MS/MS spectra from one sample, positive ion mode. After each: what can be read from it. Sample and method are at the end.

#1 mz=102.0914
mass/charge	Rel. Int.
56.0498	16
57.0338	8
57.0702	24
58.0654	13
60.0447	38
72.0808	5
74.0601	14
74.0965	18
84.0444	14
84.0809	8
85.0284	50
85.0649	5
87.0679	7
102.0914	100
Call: The ion is C5H12NO+. Observed at 1.4 min.
Fragment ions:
102.0914: C5H12NO+ precursor
85.0649: C5H9O+
84.0809: C5H10N+
74.0965: C4H12N+
74.0601: C3H8NO+
72.0808: C4H10N+
60.0447: C2H6NO+
58.0654: C3H8N+
57.0702: C4H9+
57.0338: C3H5O+
56.0498: C3H6N+

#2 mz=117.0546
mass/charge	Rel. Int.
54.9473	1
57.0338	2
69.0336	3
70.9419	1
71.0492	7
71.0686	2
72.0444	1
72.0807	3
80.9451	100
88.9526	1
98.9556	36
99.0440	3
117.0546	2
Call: The ion is C5H9O3+. This ion alone may not settle the call. Observed at 1.5 min.

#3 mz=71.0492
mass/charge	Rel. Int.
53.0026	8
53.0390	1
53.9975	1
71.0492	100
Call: Ion C4H7O+, likely [M+H]+ of C4H6O; structure open. Observed at 1.5 min.

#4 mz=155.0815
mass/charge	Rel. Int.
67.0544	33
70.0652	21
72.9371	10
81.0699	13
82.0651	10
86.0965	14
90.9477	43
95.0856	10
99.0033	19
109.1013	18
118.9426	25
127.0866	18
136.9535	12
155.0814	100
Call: Ion formula probably C7H11N2O2+. Observed at 1.6 min.

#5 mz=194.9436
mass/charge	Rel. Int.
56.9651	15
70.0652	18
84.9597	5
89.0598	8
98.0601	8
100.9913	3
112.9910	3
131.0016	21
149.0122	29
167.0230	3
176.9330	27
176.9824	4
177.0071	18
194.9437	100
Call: Precursor loses H2O to 176.9330. No formula scored well. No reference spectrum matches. Observed at 1.6 min.

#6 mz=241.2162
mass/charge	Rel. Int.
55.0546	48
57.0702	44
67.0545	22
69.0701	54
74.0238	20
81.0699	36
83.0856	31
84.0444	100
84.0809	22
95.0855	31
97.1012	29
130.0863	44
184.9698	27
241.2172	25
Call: Fragments with one fitting formula: 97.1012 C7H13+, 95.0855 C7H11+, 83.0856 C6H11+, 81.0699 C6H9+, 69.0701 C5H9+, 67.0545 C5H7+, 57.0702 C4H9+, 55.0546 C4H7+. No formula scored well. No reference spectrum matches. Observed at 1.6 min.

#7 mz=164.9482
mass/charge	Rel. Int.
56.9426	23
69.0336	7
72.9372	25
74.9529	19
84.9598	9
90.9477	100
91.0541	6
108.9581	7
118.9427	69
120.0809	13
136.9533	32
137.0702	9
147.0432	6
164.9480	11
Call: Likely inorganic or metal-containing ion. Observed at 1.7 min.

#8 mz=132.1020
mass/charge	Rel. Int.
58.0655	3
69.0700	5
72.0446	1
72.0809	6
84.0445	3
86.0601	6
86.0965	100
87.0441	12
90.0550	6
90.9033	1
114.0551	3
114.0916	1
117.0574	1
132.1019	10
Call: Tentatively Isoleucine, CCC(C)C(N)C(=O)O or a related isomer (C6H13NO2, [M+H]+). Likely class: Carboxylic acids and derivatives. Observed at 1.8 min.
Fragment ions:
132.1019: C6H14NO2+ precursor
90.0550: C3H8NO2+
87.0441: C4H7O2+
86.0965: C5H12N+
86.0601: C4H8NO+
72.0809: C4H10N+
69.0700: C5H9+
Structure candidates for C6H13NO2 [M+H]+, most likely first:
Isoleucine, CCC(C)C(N)C(=O)O 0.13
Leucine, CC(C)CC(N)C(=O)O 0.09
Norleucine, CCCCC(N)C(=O)O 0.03
not listed 0.75

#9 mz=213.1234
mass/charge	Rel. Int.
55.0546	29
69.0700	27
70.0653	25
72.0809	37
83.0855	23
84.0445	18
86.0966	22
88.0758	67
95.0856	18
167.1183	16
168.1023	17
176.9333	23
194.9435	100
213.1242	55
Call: The ion is C10H17N2O3+. Observed at 1.8 min.
Fragment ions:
213.1242: C10H17N2O3+ precursor
168.1023: C9H14NO2+
167.1183: C9H15N2O+
95.0856: C7H11+
88.0758: C4H10NO+
86.0966: C5H12N+
84.0445: C4H6NO+
83.0855: C6H11+
72.0809: C4H10N+
70.0653: C4H8N+
69.0700: C5H9+
55.0546: C4H7+

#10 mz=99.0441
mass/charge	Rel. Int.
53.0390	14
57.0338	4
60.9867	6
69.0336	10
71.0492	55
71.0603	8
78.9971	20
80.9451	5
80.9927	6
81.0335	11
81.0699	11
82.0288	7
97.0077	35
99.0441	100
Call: The ion is C5H7O2+. Observed at 1.8 min.

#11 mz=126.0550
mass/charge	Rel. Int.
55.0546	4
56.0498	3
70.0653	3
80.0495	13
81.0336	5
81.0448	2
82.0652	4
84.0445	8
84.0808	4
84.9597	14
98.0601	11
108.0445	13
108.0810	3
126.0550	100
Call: Ion C6H8NO2+, likely [M+H]+ of C6H7NO2; structure open. Observed at 1.8 min.
Fragment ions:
126.0550: C6H8NO2+ precursor
108.0445: C6H6NO+
98.0601: C5H8NO+
84.0445: C4H6NO+
82.0652: C5H8N+
81.0336: C5H5O+
80.0495: C5H6N+
70.0653: C4H8N+
56.0498: C3H6N+
55.0546: C4H7+
Structure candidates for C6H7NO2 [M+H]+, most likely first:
4-Aminocatechol, Nc1ccc(O)c(O)c1 0.06
3-aminobenzene-1,2-diol, Nc1cccc(O)c1O 0.03
4-aminobenzene-1,3-diol, Nc1ccc(O)cc1O 0.03
not listed 0.88

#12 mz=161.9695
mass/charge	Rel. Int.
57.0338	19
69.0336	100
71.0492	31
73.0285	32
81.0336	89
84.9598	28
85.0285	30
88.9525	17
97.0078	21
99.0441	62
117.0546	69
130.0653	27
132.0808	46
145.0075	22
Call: No formula scored well. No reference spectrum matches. Observed at 1.9 min.

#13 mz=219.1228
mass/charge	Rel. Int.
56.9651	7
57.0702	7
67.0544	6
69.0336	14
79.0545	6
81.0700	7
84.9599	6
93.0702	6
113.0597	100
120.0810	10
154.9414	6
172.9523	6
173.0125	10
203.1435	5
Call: Ion C10H19O5+, likely [M+H]+ of C10H18O5; structure open. Observed at 1.9 min.
Fragment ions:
113.0597: C6H9O2+
93.0702: C7H9+
81.0700: C6H9+
79.0545: C6H7+
69.0336: C4H5O+
67.0544: C5H7+
57.0702: C4H9+

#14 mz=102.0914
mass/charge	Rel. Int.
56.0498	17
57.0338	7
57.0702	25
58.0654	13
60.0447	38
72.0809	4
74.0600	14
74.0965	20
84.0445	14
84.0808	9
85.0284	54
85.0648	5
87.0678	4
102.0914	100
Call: The ion is C5H12NO+. Observed at 2.0 min.
Fragment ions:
102.0914: C5H12NO+ precursor
85.0648: C5H9O+
84.0808: C5H10N+
74.0965: C4H12N+
74.0600: C3H8NO+
72.0809: C4H10N+
60.0447: C2H6NO+
58.0654: C3H8N+
57.0702: C4H9+
57.0338: C3H5O+
56.0498: C3H6N+

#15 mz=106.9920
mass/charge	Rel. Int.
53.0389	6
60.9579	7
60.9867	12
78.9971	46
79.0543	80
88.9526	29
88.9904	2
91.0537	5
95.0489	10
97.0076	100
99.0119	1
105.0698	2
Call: Reads as aluminium adduct ion (AlCH4O4+). Observed at 2.0 min.

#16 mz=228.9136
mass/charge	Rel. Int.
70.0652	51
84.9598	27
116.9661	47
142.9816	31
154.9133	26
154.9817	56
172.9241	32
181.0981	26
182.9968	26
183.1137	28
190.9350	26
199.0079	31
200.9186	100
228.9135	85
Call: Precursor loses CO to 200.9186, C2H2O3 to 154.9133. No formula scored well. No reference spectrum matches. Observed at 2.0 min.

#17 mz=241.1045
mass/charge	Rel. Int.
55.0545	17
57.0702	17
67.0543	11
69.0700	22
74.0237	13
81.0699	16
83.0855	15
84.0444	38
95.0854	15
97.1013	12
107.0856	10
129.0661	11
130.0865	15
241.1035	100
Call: Fragments with one fitting formula: 130.0865 C6H12NO2+, 97.1013 C7H13+, 95.0854 C7H11+, 84.0444 C4H6NO+, 83.0855 C6H11+, 81.0699 C6H9+, 74.0237 C2H4NO2+, 69.0700 C5H9+, 67.0543 C5H7+, 57.0702 C4H9+, 55.0545 C4H7+. Commonly read as 84.0444 (glutamate or glutamine fragment), though other structures fit. No formula scored well. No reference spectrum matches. Observed at 2.1 min.

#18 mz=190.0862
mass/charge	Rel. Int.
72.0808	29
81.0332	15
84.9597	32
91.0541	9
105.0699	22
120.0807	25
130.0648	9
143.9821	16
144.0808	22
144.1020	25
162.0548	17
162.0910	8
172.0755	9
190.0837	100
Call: Precursor loses H2O to 172.0755, C2H4 to 162.0548, CH2O2 to 144.0808, C2H4O2 to 130.0648. Fragments with one fitting formula: 144.0808 C10H10N+, 130.0648 C9H8N+, 120.0807 C8H10N+, 105.0699 C8H9+, 91.0541 C7H7+, 81.0332 C5H5O+. Commonly read as 130.0648 (indole methylene), 120.0807 (phenylalanine immonium), 91.0541 (benzyl or tropylium), though other structures fit. No formula scored well. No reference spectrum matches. Observed at 2.1 min.

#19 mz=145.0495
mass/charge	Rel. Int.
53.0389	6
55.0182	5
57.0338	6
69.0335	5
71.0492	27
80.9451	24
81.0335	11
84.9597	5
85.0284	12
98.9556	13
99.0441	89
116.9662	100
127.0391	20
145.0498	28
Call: The ion is C6H9O4+. Observed at 2.1 min.
Fragment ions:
145.0498: C6H9O4+ precursor
127.0391: C6H7O3+
99.0441: C5H7O2+
85.0284: C4H5O2+
81.0335: C5H5O+
71.0492: C4H7O+
69.0335: C4H5O+
57.0338: C3H5O+
55.0182: C3H3O+
53.0389: C4H5+

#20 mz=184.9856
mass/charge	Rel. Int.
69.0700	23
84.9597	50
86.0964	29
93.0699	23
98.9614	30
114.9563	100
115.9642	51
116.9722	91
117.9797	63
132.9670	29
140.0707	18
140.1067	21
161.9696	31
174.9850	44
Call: No formula scored well. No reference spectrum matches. Observed at 2.2 min.

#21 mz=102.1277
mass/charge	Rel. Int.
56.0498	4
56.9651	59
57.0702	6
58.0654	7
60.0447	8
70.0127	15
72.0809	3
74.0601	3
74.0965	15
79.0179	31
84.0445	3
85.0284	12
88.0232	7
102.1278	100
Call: Ion C6H16N+, likely [M+H]+ of C6H15N; structure open. Observed at 2.2 min.

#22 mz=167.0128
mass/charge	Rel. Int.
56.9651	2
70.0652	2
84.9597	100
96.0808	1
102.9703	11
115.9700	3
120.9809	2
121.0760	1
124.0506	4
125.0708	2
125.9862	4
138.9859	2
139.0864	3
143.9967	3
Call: Likely inorganic or metal-containing ion. Observed at 2.2 min.

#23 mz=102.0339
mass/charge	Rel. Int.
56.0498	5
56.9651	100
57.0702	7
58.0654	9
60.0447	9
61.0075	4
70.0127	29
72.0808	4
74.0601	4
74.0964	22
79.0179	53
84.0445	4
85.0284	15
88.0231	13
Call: No formula scored well. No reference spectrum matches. Observed at 2.2 min.

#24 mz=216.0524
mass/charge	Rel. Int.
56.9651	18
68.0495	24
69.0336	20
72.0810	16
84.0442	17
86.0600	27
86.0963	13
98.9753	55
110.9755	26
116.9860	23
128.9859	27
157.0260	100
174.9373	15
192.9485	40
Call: Fragments with one fitting formula: 86.0600 C4H8NO+, 84.0442 C4H6NO+, 72.0810 C4H10N+, 69.0336 C4H5O+, 68.0495 C4H6N+. Commonly read as 84.0442 (glutamate or glutamine fragment), though other structures fit. No formula scored well. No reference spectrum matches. Observed at 2.2 min.

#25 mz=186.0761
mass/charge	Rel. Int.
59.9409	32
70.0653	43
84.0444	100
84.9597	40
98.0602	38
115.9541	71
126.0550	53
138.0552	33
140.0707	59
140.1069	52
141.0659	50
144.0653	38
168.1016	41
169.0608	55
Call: The ion is C8H12NO4+. Observed at 2.3 min.

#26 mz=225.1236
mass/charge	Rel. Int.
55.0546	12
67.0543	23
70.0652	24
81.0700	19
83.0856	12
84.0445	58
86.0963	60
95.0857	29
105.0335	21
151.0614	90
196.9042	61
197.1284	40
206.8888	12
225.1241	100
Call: Ion formula probably C11H17N2O3+. Observed at 2.3 min.
Fragment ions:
225.1241: C11H17N2O3+ precursor
197.1284: C10H17N2O2+
105.0335: C7H5O+
95.0857: C7H11+
86.0963: C5H12N+
84.0445: C4H6NO+
83.0856: C6H11+
81.0700: C6H9+
70.0652: C4H8N+
67.0543: C5H7+
55.0546: C4H7+

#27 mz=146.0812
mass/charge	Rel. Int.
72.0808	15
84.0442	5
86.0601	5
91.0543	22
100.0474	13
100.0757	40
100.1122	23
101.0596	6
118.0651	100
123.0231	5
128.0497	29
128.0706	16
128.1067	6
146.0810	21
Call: The ion is C6H12NO3+. A better scan would help confirm this. Observed at 2.3 min.

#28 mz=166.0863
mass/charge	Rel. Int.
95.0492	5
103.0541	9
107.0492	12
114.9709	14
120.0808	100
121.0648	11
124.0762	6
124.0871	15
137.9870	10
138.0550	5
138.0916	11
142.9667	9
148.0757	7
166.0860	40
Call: Ion C9H12NO2+, likely [M+H]+ of C9H11NO2; structure open. Observed at 2.3 min.
Fragment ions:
166.0860: C9H12NO2+ precursor
148.0757: C9H10NO+
138.0916: C8H12NO+
138.0550: C7H8NO2+
124.0762: C7H10NO+
121.0648: C8H9O+
120.0808: C8H10N+
107.0492: C7H7O+
103.0541: C8H7+
95.0492: C6H7O+
Structure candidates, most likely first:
Phenylalanine, NC(Cc1ccccc1)C(=O)O as [M+H]+ 0.07
Cinnamic acid, O=C(O)C=Cc1ccccc1 as [M+NH4]+ 0.07
not listed 0.86

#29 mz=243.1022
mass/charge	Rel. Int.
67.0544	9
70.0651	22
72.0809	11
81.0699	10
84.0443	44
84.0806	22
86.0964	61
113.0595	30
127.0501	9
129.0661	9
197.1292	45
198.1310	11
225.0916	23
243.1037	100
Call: Precursor loses H2O to 225.0916. Fragments with one fitting formula: 86.0964 C5H12N+, 84.0806 C5H10N+, 84.0443 C4H6NO+, 81.0699 C6H9+, 72.0809 C4H10N+, 70.0651 C4H8N+, 67.0544 C5H7+. Commonly read as 86.0964 (leucine or isoleucine immonium), 84.0806 (lysine or pipecolate immonium), 84.0443 (glutamate or glutamine fragment), though other structures fit. No formula scored well. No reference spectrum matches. Observed at 2.3 min.

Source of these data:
MS platform: Q Exactive
Sample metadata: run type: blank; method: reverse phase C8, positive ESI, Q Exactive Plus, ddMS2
Project: Mice GIMap Large-Intestine Positive
Repository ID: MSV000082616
